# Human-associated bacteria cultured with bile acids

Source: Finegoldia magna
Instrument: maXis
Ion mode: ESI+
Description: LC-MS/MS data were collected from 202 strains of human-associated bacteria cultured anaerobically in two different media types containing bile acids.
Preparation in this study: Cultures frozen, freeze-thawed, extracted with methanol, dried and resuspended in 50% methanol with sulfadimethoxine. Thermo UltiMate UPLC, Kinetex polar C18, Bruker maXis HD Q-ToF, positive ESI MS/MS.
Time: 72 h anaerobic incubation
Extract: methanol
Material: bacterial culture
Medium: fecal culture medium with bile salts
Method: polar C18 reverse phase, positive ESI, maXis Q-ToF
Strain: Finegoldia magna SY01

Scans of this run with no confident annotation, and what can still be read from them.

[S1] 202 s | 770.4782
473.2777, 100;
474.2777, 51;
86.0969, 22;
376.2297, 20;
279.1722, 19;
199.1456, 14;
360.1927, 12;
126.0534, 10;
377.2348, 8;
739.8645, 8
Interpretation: Ion C40H64N7O8+, likely [M+H]+ of C40H63N7O8; structure open. A better scan would help confirm this.
Assigned peaks: 474.2777: C29H36N3O3+; 376.2297: C14H30N7O5+; 279.1722: C18H21N3+•; 126.0534: C4H6N4O+•; 86.0969: C5H12N+
Candidates for C40H63N7O8 [M+H]+, with the chance of each: CC(C)CC(NC(=O)C(Cc1ccccc1)NC(=O)C1CCCN1C(=O)C1CCCN1C(=O)C(NC(=O)C(NC(=O)C(N)C(C)C)C(C)C)C(C)C)C(=O)O (in silico) 13%; not listed 87%

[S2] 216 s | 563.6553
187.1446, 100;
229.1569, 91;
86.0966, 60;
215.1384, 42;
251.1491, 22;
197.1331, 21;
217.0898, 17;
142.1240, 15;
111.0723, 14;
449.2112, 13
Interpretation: Small ions: 86.0966 C5H12N+. Possible markers: 86.0966 (leucine or isoleucine immonium).

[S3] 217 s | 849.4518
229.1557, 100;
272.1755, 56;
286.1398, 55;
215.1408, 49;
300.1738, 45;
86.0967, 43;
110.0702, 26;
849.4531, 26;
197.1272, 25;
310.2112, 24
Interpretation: Small ions: 86.0967 C5H12N+. Possible markers: 86.0967 (leucine or isoleucine immonium).
